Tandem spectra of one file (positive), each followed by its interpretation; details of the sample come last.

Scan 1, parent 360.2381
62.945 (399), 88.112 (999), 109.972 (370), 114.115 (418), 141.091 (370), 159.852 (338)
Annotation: Ion formula probably C18H34NO6+. A better scan would help confirm this. Some main peaks are unassigned, so the spectrum may be mixed. The spectrum may be mixed. tR 8.2 min. Energy setting: 30.

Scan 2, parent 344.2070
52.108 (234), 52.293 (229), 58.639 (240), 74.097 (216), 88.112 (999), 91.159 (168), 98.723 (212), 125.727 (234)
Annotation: Ion formula probably C17H30NO6+. This ion alone may not settle the call. Some main peaks are unassigned, so the spectrum may be mixed. tR 8.2 min. Energy setting: 30.

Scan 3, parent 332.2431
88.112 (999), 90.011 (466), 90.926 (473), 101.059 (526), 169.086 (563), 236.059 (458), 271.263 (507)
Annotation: Ion formula probably C17H34NO5+. The spectrum may be mixed. tR 8.2 min. Energy setting: 30.
Assigned peaks: 169.086 = C9H13O3+; 101.059 = C5H9O2+; 88.112 = C5H14N+

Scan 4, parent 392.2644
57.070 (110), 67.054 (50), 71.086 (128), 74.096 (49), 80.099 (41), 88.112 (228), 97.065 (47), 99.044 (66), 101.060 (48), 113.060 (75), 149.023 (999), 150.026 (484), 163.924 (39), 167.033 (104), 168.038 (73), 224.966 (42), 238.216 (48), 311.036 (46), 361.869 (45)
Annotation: Ion formula probably C19H38NO7+. This ion alone may not settle the call. The spectrum may be mixed. tR 8.2 min. Energy setting: 30.
Assigned peaks: 238.216 = C15H28NO+; 167.033 = C8H7O4+; 149.023 = C8H5O3+; 113.060 = C6H9O2+; 101.060 = C5H9O2+; 99.044 = C5H7O2+; 97.065 = C6H9O+; 88.112 = C5H14N+; 74.096 = C4H12N+; 71.086 = C5H11+; 67.054 = C5H7+; 57.070 = C4H9+

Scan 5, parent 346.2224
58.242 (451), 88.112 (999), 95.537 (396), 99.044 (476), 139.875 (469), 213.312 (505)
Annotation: Ion formula probably C17H32NO6+. Some main peaks are unassigned, so the spectrum may be mixed. tR 8.2 min. Energy setting: 30.

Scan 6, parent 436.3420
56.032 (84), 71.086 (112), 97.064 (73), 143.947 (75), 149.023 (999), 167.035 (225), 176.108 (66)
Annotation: Ion C26H46NO4+, likely [M+NH4]+ of C26H42O4; structure open. tR 8.2 min. Energy setting: 30.
Chance of each structure for C26H42O4 [M+NH4]+: 11% Dinonyl phthalate, CCCCCCCCCOC(=O)c1ccccc1C(=O)OCCCCCCCCC; 5% Octyl decyl phthalate, CCCCCCCCCCOC(=O)c1ccccc1C(=O)OCCCCCCCC; 4% 1-O-heptyl 2-O-undecyl benzene-1,2-dicarboxylate, CCCCCCCCCCCOC(=O)c1ccccc1C(=O)OCCCCCCC; 3% bis(2-ethylheptyl) benzene-1,2-dicarboxylate, CCCCCC(CC)COC(=O)c1ccccc1C(=O)OCC(CC)CCCCC; 77% not listed
Assigned peaks: 149.023 = C8H5O3+; 97.064 = C6H9O+; 71.086 = C5H11+

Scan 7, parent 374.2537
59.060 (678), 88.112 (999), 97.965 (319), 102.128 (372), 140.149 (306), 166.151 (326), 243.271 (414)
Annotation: Ion formula probably C19H36NO6+. A better scan would help confirm this. Some main peaks are unassigned, so the spectrum may be mixed. The spectrum may be mixed. tR 8.2 min. Energy setting: 30.

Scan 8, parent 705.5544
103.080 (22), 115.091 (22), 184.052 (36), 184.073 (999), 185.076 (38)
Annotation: Ion formula probably C38H78N2O7P+. tR 8.2 min. Energy setting: 30.
Assigned peaks: 184.073 = C5H15NO4P+

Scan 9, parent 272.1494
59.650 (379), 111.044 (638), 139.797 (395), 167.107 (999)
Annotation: Ion C13H22NO5+, likely [M+NH4]+ of C13H18O5; structure open. A better scan would help confirm this. The spectrum may be mixed. tR 8.2 min. Energy setting: 30.
Assigned peaks: 167.107 = C10H15O2+; 111.044 = C6H7O2+

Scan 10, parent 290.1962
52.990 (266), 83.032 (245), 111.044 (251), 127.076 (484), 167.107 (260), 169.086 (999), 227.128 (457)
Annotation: Ion C14H28NO5+, likely [M+NH4]+ of C14H24O5; structure open. Some main peaks are unassigned, so the spectrum may be mixed. The spectrum may be mixed. tR 8.2 min. Energy setting: 30.

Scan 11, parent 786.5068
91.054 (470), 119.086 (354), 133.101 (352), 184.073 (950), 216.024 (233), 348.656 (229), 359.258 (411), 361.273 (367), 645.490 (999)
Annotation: Composition C45H73NO8P+; not identified further. tR 8.2 min. Energy setting: 30.
Assigned peaks: 361.273 = C23H37O3+; 359.258 = C23H35O3+; 184.073 = C5H15NO4P+; 133.101 = C10H13+; 119.086 = C9H11+; 91.054 = C7H7+

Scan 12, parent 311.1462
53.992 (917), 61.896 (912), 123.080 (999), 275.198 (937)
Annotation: Ion formula probably C14H24NaO6+. This ion alone may not settle the call. Some main peaks are unassigned, so the spectrum may be mixed. The spectrum may be mixed. tR 8.2 min. Energy setting: 30.

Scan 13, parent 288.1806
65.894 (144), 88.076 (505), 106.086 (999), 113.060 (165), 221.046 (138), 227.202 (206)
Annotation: Composition C14H26NO5+; not identified further. A better scan would help confirm this. The spectrum may be mixed. tR 8.2 min. Energy setting: 30.
Assigned peaks: 113.060 = C6H9O2+; 106.086 = C4H12NO2+; 88.076 = C4H10NO+

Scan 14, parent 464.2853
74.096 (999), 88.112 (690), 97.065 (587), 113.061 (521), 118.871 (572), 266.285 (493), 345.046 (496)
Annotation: Ion formula probably C22H42NO9+. This ion alone may not settle the call. tR 8.2 min. Energy setting: 30.
Assigned peaks: 97.065 = C6H9O+; 88.112 = C5H14N+; 74.096 = C4H12N+

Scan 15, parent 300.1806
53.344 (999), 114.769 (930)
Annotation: Ion formula probably C15H26NO5+. This ion alone may not settle the call. Some main peaks are unassigned, so the spectrum may be mixed. tR 8.2 min. Energy setting: 30.

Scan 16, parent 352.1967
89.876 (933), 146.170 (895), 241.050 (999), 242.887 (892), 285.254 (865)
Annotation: Composition C15H30NO8+; not identified further. This ion alone may not settle the call. Some main peaks are unassigned, so the spectrum may be mixed. The spectrum may be mixed. tR 8.2 min. Energy setting: 30.

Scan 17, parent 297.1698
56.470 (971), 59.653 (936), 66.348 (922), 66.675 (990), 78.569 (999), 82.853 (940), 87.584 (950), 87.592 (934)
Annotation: Composition C16H25O5+; not identified further. This ion alone may not settle the call. Some main peaks are unassigned, so the spectrum may be mixed. The spectrum may be mixed. tR 8.2 min. Energy setting: 30.

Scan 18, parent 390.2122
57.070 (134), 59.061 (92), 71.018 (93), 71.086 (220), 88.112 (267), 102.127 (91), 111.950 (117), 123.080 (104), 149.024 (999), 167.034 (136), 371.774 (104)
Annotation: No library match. No formula scored well. Small ions: 123.080 C8H11O+, 102.127 C6H16N+, 88.112 C5H14N+, 71.086 C5H11+, 59.061 C2H7N2+, 57.070 C4H9+. The spectrum may be mixed. tR 8.2 min. Energy setting: 30.

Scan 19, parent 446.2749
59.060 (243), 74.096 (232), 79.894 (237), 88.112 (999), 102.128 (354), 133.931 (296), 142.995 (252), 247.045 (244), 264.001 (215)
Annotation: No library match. No formula scored well. Small ions: 102.128 C6H16N+, 88.112 C5H14N+, 74.096 C4H12N+, 59.060 C2H7N2+. The spectrum may be mixed. tR 8.2 min. Energy setting: 30.

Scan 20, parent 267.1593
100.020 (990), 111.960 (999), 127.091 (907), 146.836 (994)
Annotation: Composition C15H23O4+; not identified further. A better scan would help confirm this. Some main peaks are unassigned, so the spectrum may be mixed. tR 8.2 min. Energy setting: 30.

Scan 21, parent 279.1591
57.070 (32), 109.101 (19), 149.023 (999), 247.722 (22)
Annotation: Ion C16H23O4+, likely [M+H]+ of C16H22O4; structure open. tR 8.2 min. Energy setting: 30.
Chance of each structure for C16H22O4 [M+H]+: 26% Dibutyl phthalate, CCCCOC(=O)c1ccccc1C(=O)OCCCC; 7% Diisobutyl phthalate, CC(C)COC(=O)c1ccccc1C(=O)OCC(C)C; 4% Octyl hydrogen phthalate, CCCCCCCCOC(=O)c1ccccc1C(=O)O; 63% not listed
Assigned peaks: 149.023 = C8H5O3+

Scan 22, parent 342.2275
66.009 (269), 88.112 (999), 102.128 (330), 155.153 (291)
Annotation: Ion formula probably C18H32NO5+. This ion alone may not settle the call. The spectrum may be mixed. tR 8.2 min. Energy setting: 30.
Assigned peaks: 102.128 = C6H16N+; 88.112 = C5H14N+; 66.009 = C4H2O+•

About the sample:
Organism: Caenorhabditis elegans
Acquired on: Thermo Orbitrap ID-X Tribrid
This injection: method: positive mode lipidomics, C18; genotype: osm-8(dr170) mutant; time: day 1 adult; material: whole worms (day 1 adults); medium: NGM plates with OP50, 51 mM NaCl; sample source: C.Elegans tissue
Project: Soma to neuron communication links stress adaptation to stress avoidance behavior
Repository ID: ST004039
